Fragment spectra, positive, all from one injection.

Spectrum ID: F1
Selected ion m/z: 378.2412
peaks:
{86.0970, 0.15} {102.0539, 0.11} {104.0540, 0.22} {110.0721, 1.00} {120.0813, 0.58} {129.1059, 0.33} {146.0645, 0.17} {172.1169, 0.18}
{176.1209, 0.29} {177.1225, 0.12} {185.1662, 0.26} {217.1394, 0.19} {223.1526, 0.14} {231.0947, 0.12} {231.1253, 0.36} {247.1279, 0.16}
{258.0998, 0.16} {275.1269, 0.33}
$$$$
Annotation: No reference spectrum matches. No formula scored well. By mass alone: 102.0539 C4H8NO2+, 86.0970 C5H12N+. It comes off at 5.0 min.

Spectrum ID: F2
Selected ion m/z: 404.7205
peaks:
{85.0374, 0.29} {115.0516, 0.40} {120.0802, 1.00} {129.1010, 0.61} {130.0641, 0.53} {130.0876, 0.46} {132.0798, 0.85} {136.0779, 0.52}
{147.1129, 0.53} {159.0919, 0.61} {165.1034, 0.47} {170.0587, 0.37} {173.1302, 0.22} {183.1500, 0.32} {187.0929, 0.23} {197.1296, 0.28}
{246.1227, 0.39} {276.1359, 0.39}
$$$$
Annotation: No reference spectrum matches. No formula scored well. By mass alone: 130.0876 C6H12NO2+. It comes off at 5.1 min.

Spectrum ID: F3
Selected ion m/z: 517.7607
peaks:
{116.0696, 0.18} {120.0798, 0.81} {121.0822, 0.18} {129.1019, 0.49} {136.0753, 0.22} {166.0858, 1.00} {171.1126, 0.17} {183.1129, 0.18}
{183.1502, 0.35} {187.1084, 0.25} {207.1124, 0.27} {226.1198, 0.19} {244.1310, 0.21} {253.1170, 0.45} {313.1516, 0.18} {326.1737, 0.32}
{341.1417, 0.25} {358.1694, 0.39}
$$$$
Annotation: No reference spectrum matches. No formula scored well. By mass alone: 116.0696 C5H10NO2+. It comes off at 5.1 min.

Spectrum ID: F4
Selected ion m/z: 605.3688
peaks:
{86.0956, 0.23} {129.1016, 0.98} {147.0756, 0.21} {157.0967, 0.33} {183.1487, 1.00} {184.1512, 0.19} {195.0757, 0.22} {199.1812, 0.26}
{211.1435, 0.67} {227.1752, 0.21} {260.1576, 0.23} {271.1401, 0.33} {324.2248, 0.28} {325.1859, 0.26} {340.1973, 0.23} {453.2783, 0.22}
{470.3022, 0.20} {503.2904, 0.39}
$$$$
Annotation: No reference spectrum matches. No formula scored well. By mass alone: 147.0756 C5H11N2O3+, 86.0956 C5H12N+. Commonly read as 86.0956 (leucine or isoleucine immonium), though other structures fit. It comes off at 5.1 min.

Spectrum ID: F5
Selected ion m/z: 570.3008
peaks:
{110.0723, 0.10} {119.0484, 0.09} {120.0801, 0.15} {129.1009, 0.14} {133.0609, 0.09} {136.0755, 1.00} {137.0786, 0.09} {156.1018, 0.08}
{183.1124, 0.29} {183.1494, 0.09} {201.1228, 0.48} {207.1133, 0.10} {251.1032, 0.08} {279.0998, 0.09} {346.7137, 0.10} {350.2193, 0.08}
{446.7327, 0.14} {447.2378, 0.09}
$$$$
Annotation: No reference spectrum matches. No formula scored well. It comes off at 5.1 min.

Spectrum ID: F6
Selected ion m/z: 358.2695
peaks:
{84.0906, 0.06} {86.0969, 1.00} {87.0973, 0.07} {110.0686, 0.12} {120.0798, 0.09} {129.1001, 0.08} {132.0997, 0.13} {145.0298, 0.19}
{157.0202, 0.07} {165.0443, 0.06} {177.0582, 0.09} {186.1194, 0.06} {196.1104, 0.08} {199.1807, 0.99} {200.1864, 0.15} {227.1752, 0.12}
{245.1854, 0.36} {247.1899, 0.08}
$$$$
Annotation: C18H36N3O4+; most likely C18H35N3O4 as [M+H]+. No structure assigned. This scan alone may not settle the call. Estimated probability 0.89. It comes off at 5.1 min.
Candidates for C18H35N3O4 [M+H]+, with the chance of each: Leu-leu-leu, CC(C)CC(N)C(=O)NC(CC(C)C)C(=O)NC(CC(C)C)C(=O)O (12%) | Ile-Ile-Ile, CCC(C)C(N)C(=O)NC(C(=O)NC(C(=O)O)C(C)CC)C(C)CC (3%) | other (85%)

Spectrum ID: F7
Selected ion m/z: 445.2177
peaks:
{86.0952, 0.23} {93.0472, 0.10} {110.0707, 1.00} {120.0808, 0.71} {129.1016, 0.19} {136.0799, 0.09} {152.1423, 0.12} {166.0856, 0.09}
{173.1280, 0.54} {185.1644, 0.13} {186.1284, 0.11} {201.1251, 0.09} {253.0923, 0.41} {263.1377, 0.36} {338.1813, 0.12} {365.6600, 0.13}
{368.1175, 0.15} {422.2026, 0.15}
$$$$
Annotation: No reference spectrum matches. No formula scored well. By mass alone: 86.0952 C5H12N+. Commonly read as 86.0952 (leucine or isoleucine immonium), though other structures fit. It comes off at 5.1 min.

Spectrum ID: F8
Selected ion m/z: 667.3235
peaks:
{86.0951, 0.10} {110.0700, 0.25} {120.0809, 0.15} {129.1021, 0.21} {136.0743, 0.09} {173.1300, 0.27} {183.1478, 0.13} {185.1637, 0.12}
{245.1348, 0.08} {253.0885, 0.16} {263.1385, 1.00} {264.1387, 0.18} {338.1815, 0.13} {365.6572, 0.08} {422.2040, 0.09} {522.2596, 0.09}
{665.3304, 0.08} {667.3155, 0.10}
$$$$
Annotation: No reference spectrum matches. No formula scored well. By mass alone: 86.0951 C5H12N+. It comes off at 5.1 min.

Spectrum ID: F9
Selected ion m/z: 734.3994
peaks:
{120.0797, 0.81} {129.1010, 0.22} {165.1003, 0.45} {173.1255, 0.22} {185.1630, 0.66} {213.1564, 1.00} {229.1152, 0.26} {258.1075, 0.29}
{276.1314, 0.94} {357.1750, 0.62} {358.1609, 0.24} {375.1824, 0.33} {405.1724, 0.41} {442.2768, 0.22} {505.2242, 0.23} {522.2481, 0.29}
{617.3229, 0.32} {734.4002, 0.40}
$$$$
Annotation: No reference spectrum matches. No formula scored well. It comes off at 5.1 min.

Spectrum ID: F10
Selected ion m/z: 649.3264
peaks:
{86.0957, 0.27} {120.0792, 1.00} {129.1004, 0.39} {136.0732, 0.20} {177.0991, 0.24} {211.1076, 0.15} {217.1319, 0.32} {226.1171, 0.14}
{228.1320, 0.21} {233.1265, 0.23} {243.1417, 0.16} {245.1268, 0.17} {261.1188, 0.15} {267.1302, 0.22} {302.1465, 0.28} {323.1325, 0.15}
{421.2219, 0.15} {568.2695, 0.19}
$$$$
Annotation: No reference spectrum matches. No formula scored well. By mass alone: 86.0957 C5H12N+. Commonly read as 86.0957 (leucine or isoleucine immonium), though other structures fit. It comes off at 5.1 min.

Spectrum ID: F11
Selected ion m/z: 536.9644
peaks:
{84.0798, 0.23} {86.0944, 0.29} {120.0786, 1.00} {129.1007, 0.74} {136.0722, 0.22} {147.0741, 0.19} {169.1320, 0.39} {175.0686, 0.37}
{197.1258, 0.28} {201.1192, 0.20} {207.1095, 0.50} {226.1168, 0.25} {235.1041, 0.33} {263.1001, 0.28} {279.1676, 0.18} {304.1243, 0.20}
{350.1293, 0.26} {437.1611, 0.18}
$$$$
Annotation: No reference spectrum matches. No formula scored well. By mass alone: 84.0798 C5H10N+. Commonly read as 84.0798 (lysine or pipecolate immonium), though other structures fit. It comes off at 5.2 min.

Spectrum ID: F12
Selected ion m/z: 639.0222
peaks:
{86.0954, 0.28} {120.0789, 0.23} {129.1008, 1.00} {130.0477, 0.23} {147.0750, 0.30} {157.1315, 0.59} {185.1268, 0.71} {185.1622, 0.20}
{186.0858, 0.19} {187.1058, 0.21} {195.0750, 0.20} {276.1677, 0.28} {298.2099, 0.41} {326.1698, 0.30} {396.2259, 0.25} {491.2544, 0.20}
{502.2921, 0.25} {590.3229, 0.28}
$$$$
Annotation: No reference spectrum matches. No formula scored well. By mass alone: 86.0954 C5H12N+. Commonly read as 86.0954 (leucine or isoleucine immonium), though other structures fit. It comes off at 5.2 min.

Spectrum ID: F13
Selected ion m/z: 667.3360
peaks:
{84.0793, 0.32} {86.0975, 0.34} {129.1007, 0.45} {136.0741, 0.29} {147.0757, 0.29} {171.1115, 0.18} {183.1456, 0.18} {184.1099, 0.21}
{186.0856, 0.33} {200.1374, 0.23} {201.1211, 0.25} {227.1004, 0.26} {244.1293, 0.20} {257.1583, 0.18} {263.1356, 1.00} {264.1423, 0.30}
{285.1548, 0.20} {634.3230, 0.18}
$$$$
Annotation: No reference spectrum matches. No formula scored well. By mass alone: 147.0757 C5H11N2O3+, 86.0975 C5H12N+. Commonly read as 86.0975 (leucine or isoleucine immonium), though other structures fit. It comes off at 5.2 min.

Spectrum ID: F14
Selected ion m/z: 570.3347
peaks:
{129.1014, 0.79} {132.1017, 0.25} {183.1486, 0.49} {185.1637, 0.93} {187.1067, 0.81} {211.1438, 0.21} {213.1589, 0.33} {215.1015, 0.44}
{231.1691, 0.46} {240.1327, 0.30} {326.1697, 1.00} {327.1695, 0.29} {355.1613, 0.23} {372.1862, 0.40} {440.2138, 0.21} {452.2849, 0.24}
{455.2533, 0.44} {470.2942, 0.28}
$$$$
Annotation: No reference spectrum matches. No formula scored well. It comes off at 5.2 min.

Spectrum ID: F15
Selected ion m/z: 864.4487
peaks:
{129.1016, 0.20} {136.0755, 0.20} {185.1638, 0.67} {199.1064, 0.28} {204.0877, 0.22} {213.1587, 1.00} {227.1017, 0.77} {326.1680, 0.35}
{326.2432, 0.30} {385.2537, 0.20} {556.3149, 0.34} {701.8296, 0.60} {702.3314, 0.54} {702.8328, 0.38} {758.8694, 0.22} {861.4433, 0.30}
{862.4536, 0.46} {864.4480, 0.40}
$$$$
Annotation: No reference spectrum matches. No formula scored well. It comes off at 5.3 min.

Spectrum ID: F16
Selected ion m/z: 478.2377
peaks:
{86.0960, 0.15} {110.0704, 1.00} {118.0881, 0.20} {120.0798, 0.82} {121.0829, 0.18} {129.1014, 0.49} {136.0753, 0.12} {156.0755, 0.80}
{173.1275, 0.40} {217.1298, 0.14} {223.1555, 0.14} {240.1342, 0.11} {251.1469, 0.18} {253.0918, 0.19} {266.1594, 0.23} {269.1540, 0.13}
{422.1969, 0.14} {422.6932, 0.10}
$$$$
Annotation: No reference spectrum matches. Candidate ion formulas, none certain: C24H36N3O5S+ (score 0.10, explains 85%). By mass alone: 86.0960 C5H12N+. Commonly read as 86.0960 (leucine or isoleucine immonium), though other structures fit. It comes off at 5.3 min.

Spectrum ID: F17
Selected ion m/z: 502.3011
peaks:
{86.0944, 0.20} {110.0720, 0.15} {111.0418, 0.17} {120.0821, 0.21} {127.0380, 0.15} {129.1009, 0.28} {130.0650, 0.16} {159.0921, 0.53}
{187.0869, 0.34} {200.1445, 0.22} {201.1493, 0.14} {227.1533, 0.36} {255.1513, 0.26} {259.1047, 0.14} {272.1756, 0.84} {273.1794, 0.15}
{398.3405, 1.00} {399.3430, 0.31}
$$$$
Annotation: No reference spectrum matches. No formula scored well. By mass alone: 130.0650 C9H8N+. Commonly read as 130.0650 (indole methylene), though other structures fit. It comes off at 5.4 min.

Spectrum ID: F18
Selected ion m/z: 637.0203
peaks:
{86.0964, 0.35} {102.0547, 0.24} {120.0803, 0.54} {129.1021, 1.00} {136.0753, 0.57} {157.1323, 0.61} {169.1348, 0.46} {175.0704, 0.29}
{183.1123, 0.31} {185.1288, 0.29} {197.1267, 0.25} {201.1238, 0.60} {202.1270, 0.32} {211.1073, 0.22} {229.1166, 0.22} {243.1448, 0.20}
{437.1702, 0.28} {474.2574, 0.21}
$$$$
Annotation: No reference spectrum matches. No formula scored well. By mass alone: 169.1348 C9H17N2O+, 102.0547 C4H8NO2+, 86.0964 C5H12N+. Commonly read as 86.0964 (leucine or isoleucine immonium), though other structures fit. It comes off at 5.4 min.

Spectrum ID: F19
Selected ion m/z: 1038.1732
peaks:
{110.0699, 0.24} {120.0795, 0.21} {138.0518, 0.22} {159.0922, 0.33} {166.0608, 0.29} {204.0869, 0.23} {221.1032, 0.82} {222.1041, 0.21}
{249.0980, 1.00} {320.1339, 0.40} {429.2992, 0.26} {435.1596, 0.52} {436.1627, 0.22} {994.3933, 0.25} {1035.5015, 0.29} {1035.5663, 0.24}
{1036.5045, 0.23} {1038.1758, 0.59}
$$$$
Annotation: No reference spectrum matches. No formula scored well. It comes off at 5.4 min.

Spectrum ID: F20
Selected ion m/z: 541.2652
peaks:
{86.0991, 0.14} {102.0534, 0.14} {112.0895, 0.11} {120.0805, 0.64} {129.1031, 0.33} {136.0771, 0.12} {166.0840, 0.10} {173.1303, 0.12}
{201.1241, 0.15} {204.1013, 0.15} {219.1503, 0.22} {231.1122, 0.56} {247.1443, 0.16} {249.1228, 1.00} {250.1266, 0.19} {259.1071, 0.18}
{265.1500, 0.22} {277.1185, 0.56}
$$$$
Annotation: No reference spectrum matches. No formula scored well. It comes off at 5.4 min.

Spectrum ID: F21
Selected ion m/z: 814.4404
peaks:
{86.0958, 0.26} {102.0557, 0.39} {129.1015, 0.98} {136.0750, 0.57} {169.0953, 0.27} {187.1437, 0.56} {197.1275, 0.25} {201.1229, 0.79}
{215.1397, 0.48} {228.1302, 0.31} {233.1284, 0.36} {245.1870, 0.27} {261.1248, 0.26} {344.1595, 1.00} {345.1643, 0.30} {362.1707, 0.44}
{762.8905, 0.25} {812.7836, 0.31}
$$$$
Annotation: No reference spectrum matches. No formula scored well. By mass alone: 102.0557 C4H8NO2+, 86.0958 C5H12N+. Commonly read as 86.0958 (leucine or isoleucine immonium), though other structures fit. It comes off at 5.4 min.

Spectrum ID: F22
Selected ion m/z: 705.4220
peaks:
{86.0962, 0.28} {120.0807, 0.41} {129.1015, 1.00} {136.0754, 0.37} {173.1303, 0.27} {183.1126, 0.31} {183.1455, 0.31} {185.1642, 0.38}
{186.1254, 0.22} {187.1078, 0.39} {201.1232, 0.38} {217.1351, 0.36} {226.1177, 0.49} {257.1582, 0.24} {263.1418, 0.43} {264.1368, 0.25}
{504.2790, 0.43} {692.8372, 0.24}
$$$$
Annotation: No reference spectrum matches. No formula scored well. By mass alone: 86.0962 C5H12N+. Commonly read as 86.0962 (leucine or isoleucine immonium), though other structures fit. It comes off at 5.4 min.

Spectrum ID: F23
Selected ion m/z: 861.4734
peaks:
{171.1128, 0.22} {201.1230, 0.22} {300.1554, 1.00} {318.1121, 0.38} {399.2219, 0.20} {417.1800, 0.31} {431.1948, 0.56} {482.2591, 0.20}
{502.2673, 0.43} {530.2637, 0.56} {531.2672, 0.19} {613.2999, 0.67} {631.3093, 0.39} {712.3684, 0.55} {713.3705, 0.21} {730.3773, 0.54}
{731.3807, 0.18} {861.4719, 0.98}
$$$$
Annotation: C38H69N8O12S+; most likely C38H68N8O12S as [M+H]+. No structure assigned. Class: Carboxylic acids and derivatives. Estimated probability 0.77. It comes off at 5.4 min.

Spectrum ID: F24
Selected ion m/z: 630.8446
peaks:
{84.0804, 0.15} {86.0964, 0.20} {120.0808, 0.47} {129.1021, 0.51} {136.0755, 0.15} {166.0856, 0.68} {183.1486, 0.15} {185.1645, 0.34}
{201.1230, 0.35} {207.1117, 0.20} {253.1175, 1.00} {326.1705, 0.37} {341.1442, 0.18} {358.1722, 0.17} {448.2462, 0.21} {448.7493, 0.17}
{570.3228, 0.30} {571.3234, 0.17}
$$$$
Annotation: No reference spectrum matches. No formula scored well. By mass alone: 86.0964 C5H12N+, 84.0804 C5H10N+. Commonly read as 86.0964 (leucine or isoleucine immonium), 84.0804 (lysine or pipecolate immonium), though other structures fit. It comes off at 5.4 min.

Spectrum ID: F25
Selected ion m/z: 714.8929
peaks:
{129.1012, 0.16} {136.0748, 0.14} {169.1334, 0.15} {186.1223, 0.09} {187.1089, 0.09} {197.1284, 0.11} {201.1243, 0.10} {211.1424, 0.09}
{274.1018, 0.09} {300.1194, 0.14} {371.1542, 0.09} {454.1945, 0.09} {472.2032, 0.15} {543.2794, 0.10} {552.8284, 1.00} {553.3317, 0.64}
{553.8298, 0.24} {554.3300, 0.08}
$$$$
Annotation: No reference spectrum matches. No formula scored well. It comes off at 5.4 min.

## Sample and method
Species: Solanum tuberosum
Instrument: maXis Impact
Study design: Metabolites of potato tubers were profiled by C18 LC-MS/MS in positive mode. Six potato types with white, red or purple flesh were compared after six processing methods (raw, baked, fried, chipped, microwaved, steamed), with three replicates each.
Treatment: Baked
Material: potato tuber
Strain: Atlantic
Flesh color: White
Method: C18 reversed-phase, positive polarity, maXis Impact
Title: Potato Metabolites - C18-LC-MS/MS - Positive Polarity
